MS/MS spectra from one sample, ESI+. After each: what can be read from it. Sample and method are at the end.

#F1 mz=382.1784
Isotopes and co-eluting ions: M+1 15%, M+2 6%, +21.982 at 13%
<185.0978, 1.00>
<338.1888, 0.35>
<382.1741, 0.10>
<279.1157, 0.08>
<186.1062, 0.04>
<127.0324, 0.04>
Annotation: Neutral losses: CO2 to 338.1888. Candidate ion formulas, none certain: C18H28N3O4S+ (score 0.64, explains 93%). Top candidate: [M+H]+ of C18H27N3O4S. Under C18H28N3O4S+: peaks explained: 338.1888 C17H28N3O2S+, 279.1157 C14H19N2O2S+, 186.1062 C8H16N3S+. RT = 58 s CE 25.

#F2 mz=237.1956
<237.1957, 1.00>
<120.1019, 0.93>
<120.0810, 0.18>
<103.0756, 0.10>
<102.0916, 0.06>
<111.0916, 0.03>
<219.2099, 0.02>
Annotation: Small ions: 120.0810 C8H10N+, 102.0916 C5H12NO+. The spectrum may be mixed. RT = 61 s CE 25.

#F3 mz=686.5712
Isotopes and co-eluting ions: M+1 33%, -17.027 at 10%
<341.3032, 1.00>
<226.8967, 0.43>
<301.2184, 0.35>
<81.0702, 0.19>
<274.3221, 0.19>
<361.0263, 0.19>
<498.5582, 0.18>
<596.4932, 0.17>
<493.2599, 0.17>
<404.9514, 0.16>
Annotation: Best ion formula, uncertain: C43H76NO5+. This scan alone may not settle the call. RT = 18 s CE 25.

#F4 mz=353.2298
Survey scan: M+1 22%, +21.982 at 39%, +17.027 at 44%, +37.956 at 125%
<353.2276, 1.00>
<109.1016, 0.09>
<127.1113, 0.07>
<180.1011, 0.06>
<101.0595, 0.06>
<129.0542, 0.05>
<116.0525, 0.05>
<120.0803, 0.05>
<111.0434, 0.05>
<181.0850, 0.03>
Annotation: Small ions: 120.0803 C8H10N+, 109.1016 C8H13+. RT = 66 s CE 25.

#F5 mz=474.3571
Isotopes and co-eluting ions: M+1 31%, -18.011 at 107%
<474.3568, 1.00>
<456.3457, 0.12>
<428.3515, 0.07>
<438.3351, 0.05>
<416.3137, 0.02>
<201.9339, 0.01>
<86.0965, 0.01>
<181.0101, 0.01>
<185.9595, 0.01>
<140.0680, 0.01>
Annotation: Best ion formula, uncertain: C29H48NO4+. RT = 61 s CE 25.

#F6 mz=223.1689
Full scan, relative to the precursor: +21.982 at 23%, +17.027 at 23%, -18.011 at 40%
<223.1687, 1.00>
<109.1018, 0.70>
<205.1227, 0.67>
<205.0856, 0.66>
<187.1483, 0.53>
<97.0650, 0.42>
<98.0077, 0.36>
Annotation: Best ion formula, uncertain: C14H23O2+. RT = 52 s CE 25.

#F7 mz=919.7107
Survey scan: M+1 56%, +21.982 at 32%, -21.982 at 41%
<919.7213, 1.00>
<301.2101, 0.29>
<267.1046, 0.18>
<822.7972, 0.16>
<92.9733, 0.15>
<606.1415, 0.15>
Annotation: Best ion formula, uncertain: C55H101KNaO6+. Another ion of the same compound would help confirm this. RT = 35 s CE 25.

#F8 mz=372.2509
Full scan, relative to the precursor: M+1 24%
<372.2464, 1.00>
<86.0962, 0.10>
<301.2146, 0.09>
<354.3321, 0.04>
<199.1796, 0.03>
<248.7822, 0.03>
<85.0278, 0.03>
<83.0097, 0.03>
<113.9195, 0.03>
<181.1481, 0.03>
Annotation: Small ions: 86.0962 C5H12N+, 85.0278 C4H5O2+. RT = 68 s CE 25.

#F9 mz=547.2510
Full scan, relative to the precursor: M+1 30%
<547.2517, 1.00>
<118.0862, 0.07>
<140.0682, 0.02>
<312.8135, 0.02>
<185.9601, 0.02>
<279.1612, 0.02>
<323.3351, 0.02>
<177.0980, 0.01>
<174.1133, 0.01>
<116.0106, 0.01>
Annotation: Small ions: 174.1133 C8H16NO3+, 118.0862 C5H12NO2+. RT = 62 s CE 25.

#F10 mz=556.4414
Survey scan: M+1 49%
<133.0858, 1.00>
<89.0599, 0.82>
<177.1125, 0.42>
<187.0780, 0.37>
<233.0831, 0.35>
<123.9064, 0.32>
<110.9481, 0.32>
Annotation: [M+NH4]+ of C28H58O9; a weak lead is Octaethylene glycol monododecyl ether, CCCCCCCCCCCCOCCOCCOCCOCCOCCOCCOCCOCCO or something close to it. Class: Organooxygen compounds. (p = 0.52). RT = 53 s CE 25.
Possible structures for C28H58O9 [M+NH4]+ (probability): Octaethylene glycol monododecyl ether, CCCCCCCCCCCCOCCOCCOCCOCCOCCOCCOCCOCCO, p=0.43 | not listed, p=0.57
Annotated peaks: 177.1125 C8H17O4+ | 133.0858 C6H13O3+ | 89.0599 C4H9O2+

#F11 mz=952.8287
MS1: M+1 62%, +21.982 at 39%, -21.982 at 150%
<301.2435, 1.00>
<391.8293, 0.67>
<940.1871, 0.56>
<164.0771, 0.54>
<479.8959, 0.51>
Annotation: Best ion formula, uncertain: C59H111NNaO6+. Another ion of the same compound would help confirm this. RT = 5 s CE 25.

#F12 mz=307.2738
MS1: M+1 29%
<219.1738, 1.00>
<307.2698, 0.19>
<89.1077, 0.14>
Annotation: Best ion formula, uncertain: C19H35N2O+. (p = 0.90). RT = 72 s CE 25.
Possible structures for C19H34N2O [M+H]+ (probability): CN(C)CCNCc1cc(C(C)(C)C)c(O)c(C(C)(C)C)c1, p=0.22 | CN(C)CCNCc1cc(C(C)(C)C)cc(C(C)(C)C)c1O, p=0.04 | not listed, p=0.74
Annotated peaks: 219.1738 C15H23O+ loss of C4H12N2 | 89.1077 C4H13N2+

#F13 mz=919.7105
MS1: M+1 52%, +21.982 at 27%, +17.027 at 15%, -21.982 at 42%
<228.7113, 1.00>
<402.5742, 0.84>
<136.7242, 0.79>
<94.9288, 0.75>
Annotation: Best ion formula, uncertain: C55H101KNaO6+. Another ion of the same compound would help confirm this. RT = 49 s CE 25.

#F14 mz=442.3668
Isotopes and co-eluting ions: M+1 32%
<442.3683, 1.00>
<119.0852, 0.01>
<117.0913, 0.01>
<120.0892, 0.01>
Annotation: Best ion formula, uncertain: C29H48NO2+. Another ion of the same compound would help confirm this. (p = 0.82). RT = 68 s CE 25.
Annotated peaks: 442.3683 precursor | 119.0852 C9H11+ | 117.0913 C6H13O2+

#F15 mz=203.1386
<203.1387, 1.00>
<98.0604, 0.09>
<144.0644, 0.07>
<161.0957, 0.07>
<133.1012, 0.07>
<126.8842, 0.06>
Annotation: Best ion formula, uncertain: C9H19N2O3+. RT = 48 s CE 25.

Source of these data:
Sample origin: Mus musculus
MS platform: Thermo Q Exactive Plus Orbitrap
Study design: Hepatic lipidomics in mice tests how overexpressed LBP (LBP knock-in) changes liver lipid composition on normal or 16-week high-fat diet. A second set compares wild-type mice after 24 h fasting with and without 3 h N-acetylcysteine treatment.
Sample: time: 3 h NAC; material: liver; method: positive mode, reversed phase C18; treatment: 24 h fasting then N-acetylcysteine; genotype: wild type
Data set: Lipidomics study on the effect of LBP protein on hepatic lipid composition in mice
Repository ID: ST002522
